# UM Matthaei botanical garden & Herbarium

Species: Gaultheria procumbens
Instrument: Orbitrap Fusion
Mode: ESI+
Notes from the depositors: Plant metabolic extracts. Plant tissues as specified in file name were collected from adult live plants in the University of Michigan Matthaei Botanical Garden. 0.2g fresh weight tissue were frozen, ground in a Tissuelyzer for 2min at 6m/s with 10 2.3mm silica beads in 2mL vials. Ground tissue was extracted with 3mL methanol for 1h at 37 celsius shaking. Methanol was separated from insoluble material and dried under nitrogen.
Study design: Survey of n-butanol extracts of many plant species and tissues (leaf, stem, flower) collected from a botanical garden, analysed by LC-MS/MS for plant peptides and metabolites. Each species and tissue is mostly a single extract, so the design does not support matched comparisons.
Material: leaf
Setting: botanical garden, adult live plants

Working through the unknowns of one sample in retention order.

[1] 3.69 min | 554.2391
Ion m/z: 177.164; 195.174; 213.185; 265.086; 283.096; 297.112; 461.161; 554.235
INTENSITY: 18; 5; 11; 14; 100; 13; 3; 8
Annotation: Tentative formulas, best first: C30H36NO9+, score 0.67. Under C30H36NO9+: peaks explained: 297.112 C18H17O4+, 283.096 C17H15O4+, 265.086 C17H13O3+, 213.185 C13H25O2+, 195.174 C13H23O+, 177.164 C13H21+.

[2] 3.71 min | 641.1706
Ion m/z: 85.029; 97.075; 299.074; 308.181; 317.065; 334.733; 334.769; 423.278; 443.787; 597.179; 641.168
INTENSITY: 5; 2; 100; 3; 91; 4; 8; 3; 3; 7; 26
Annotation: The ion is C28H33O17+. This scan alone may not settle the call.

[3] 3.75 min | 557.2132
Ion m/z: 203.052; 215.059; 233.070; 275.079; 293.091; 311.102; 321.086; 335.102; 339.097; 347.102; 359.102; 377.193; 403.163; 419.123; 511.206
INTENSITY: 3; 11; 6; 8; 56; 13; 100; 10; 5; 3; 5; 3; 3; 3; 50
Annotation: Tentative formulas, best first: C28H33N2O10+, score 0.64. Top candidate: [M+H]+ of C28H32N2O10. Under C28H33N2O10+: assigned ions: 511.206 C27H31N2O8+, 339.097 C18H15N2O5+, 335.102 C19H15N2O4+, 321.086 C18H13N2O4+, 311.102 C17H15N2O4+. Losses from the precursor: CH2O2 to 511.206.

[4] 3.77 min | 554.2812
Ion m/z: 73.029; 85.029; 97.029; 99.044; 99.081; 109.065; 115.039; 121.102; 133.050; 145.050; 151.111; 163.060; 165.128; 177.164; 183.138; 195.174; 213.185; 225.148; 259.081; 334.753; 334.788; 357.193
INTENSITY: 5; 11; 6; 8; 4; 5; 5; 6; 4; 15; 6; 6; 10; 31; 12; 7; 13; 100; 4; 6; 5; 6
ion: C3H5O2+; C4H5O2+; C5H5O2+; C5H7O2+; C6H11O+; C7H9O+; C5H7O3+; C9H13+; C5H9O4+; C6H9O4+; C10H15O+; C6H11O5+; C11H17O+; C13H21+; C11H19O2+; C13H23O+; C13H25O2+; C13H21O3+; C11H15O7+; -; -; -
Annotation: Ion C24H44NO13+, likely [M+NH4]+ of C24H40O13; structure open.

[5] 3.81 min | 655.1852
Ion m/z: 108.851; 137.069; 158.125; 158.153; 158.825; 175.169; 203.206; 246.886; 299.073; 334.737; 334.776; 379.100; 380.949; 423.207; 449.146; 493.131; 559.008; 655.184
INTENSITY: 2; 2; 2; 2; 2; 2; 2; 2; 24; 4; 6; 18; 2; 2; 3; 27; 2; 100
ion: -; -; -; -; -; C10H23O2+; -; -; C11H16NaO8+; -; -; C16H20NaO9+; -; -; C22H25O10+; C21H26NaO12+; -; C27H36NaO17+ (precursor)
Annotation: Tentative composition C27H36NaO17+. This scan alone may not settle the call.

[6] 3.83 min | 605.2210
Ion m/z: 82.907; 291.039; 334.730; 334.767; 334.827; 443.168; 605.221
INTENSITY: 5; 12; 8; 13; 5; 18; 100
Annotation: Tentative composition C28H38NaO13+.

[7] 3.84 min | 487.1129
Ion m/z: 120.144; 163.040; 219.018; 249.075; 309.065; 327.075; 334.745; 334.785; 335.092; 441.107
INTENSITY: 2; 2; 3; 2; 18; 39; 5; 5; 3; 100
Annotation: Likely metal adduct ion.

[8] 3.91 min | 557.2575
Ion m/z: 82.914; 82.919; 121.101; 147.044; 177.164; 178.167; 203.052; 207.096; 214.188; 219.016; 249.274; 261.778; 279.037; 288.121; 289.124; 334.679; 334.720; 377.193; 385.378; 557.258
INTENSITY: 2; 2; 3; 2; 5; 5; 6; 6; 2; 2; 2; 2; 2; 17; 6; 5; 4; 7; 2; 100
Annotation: Tentative composition C25H42NaO12+.

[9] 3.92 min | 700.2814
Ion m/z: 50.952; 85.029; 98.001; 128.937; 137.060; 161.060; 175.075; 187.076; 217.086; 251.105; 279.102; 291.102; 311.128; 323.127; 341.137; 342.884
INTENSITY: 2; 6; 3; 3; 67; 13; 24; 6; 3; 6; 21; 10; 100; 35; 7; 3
ion: -; C4H5O2+; -; -; C8H9O2+; C10H9O2+; C11H11O2+; C12H11O2+; -; -; C18H15O3+; C19H15O3+; C19H19O4+; C20H19O4+; C20H21O5+; -
Annotation: Tentatively COc1cc(C2Oc3c(OC)cc(C=CCOC4OC(CO)C(O)C(O)C4O)cc3C2CO)ccc1OC1OC(CO)C(O)C(O)C1O or a related isomer (C32H42O16, [M+NH4]+).

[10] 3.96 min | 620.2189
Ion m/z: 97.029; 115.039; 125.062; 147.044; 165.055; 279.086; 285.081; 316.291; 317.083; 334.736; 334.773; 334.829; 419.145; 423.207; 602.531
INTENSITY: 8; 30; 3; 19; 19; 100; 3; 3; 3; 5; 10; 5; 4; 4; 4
ion: C5H5O2+; C5H7O3+; -; C9H7O2+; C9H9O3+; C14H15O6+; -; -; -; -; -; -; -; -; -
Annotation: Ion C26H38NO16+, likely [M+NH4]+ of C26H34O16; structure open.

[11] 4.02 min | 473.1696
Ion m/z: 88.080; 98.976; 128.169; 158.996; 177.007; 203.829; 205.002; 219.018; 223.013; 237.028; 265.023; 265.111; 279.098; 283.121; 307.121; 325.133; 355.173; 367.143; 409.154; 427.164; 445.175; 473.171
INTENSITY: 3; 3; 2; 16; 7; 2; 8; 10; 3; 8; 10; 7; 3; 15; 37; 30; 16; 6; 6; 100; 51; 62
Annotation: Likely metal adduct ion.

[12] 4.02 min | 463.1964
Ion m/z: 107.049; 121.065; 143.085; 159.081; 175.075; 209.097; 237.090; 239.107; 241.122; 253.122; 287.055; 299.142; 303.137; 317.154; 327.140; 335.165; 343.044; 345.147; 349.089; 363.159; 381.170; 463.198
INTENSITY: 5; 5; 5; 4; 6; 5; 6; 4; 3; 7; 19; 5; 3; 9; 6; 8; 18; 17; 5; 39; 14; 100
ion: C7H7O+; C8H9O+; C11H11+; C11H11O+; C11H11O2+; C15H13O+; -; C16H15O2+; C16H17O2+; C17H17O2+; C15H11O6+; C22H19O+; C21H19O2+; C22H21O2+; -; C22H23O3+; -; C23H21O3+; -; C23H23O4+; C23H25O5+ (loss of CH6O4); C24H31O9+ (precursor)
Annotation: Ion C24H31O9+, likely [M+H]+ of C24H30O9; structure open.

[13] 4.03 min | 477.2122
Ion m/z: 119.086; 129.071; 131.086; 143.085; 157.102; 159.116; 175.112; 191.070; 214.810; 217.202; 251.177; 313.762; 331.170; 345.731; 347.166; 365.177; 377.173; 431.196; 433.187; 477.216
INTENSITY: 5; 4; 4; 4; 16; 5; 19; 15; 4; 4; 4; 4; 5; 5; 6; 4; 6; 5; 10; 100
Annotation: Low-mass fragments fit 159.116 C12H15+, 157.102 C12H13+, 131.086 C10H11+, 129.071 C10H9+, 119.086 C9H11+.

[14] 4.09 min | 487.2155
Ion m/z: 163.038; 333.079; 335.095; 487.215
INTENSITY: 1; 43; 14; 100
ion: -; C11H18NaO10+; C11H20NaO10+; C21H36NaO11+ (precursor)
Annotation: Tentatively C=CC(C)(CCC=C(C)CO)OC1OC(COC2OCC(O)C(O)C2O)C(O)C(O)C1O or a related isomer (C21H36O11, [M+Na]+). Likely class: Fatty Acyls.
Chance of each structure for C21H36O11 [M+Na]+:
- C=CC(C)(CCC=C(C)CO)OC1OC(COC2OCC(O)C(O)C2O)C(O)C(O)C1O (17%)
- not listed (83%)

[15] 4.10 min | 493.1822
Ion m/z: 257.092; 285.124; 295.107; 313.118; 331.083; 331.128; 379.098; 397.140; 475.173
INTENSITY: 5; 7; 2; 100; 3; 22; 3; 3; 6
ion: C14H13N2O3+; C16H17N2O3+; -; C17H17N2O4+; -; C17H19N2O5+; -; -; C23H27N2O9+ (loss of H2O)
Annotation: Tentative composition C23H29N2O10+.

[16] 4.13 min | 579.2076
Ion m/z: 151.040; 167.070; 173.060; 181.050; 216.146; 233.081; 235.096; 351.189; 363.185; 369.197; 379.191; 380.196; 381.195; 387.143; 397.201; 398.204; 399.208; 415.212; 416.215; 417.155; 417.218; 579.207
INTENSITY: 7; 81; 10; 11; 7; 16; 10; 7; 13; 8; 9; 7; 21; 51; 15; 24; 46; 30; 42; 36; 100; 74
ion: C8H7O3+; C9H11O3+; C11H9O2+; C9H9O4+; -; C13H13O4+; C13H15O4+; -; -; -; C24H27O4+; -; -; C21H23O7+; C24H29O5+; -; -; C24H31O6+; -; C22H25O8+; -; C28H35O13+ (precursor)
Annotation: Tentative composition C28H35O13+.

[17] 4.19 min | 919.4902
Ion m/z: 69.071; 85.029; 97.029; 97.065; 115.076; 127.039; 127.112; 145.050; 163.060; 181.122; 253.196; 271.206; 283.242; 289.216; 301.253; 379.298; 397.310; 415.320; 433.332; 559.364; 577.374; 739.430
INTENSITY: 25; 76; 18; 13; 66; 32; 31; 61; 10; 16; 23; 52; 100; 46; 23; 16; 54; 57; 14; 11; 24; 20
ion: C5H9+; C4H5O2+; C5H5O2+; C6H9O+; C6H11O2+; C6H7O3+; C8H15O+; C6H9O4+; C6H11O5+; C11H17O2+; C19H25+; C19H27O+; C21H31+; C19H29O2+; C21H33O+; C27H39O+; C27H41O2+; C27H43O3+; C27H45O4+; C33H51O7+; C33H53O8+; C39H63O13+
Annotation: Ion C45H75O19+, likely [M+H]+ of C45H74O19; structure open.

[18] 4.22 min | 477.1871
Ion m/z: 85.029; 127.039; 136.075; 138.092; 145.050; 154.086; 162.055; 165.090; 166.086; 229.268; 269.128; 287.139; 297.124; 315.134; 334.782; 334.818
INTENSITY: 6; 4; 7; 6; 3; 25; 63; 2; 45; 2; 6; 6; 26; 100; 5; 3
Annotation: Tentative formulas, best first: C23H29N2O9+, score 0.27. Losses from the precursor: C6H10O5 to 315.134, C6H12O6 to 297.124. Low-mass fragments fit 138.092 C8H12NO+, 85.029 C4H5O2+.

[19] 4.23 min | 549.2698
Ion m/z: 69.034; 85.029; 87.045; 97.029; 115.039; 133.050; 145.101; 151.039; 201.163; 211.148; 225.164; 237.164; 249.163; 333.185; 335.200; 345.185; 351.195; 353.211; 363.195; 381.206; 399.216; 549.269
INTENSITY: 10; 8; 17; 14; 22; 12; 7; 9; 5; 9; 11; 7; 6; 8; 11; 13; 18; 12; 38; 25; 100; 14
ion: C4H5O+; C4H5O2+; C4H7O2+; C5H5O2+; C5H7O3+; C5H9O4+; C11H13+; C8H7O3+; C15H21+; C16H19+; C17H21+; C18H21+; C19H21+; -; C23H27O2+; -; C23H27O3+; C23H29O3+; -; C24H29O4+; C24H31O5+; C29H41O10+ (precursor)
Annotation: Ion C29H41O10+, likely [M+H]+ of C29H40O10; structure open. Likely class: Steroids and steroid derivatives.

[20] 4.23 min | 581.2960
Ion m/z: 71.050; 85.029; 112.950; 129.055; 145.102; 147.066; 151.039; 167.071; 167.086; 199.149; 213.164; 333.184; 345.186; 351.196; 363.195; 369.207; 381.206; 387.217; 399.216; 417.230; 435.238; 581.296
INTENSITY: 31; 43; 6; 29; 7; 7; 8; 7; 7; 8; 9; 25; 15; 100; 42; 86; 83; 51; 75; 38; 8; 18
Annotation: Low-mass fragments fit 129.055 C6H9O3+, 85.029 C4H5O2+, 71.050 C4H7O+.

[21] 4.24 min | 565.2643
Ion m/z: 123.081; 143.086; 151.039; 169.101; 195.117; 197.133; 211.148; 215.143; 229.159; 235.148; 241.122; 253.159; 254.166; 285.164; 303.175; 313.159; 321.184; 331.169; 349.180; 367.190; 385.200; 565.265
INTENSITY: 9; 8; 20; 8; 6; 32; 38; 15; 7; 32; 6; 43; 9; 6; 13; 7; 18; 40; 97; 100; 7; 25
ion: C8H11O+; C11H11+; C8H7O3+; C13H13+; C15H15+; C15H17+; C16H19+; C15H19O+; C16H21O+; C18H19+; C16H17O2+; C18H21O+; -; C22H21+; C22H23O+; -; C22H25O2+; -; -; C23H27O4+; C23H29O5+; C29H41O11+ (precursor)
Annotation: Tentatively CC12CCC3C(CCC4(OC5OC(CO)C(O)C(O)C5O)C=CCCC34O)C1(O)CC(O)C2c1ccc(=O)oc1 or a related isomer (C29H40O11, [M+H]+). Likely class: Steroids and steroid derivatives.

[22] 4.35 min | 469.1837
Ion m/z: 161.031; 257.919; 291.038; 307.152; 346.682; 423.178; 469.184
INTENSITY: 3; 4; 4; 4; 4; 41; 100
ion: -; -; -; C15H24NaO5+; -; C23H28NaO6+ (loss of CH2O2); C24H30NaO8+ (precursor)
Annotation: Tentative composition C24H30NaO8+.
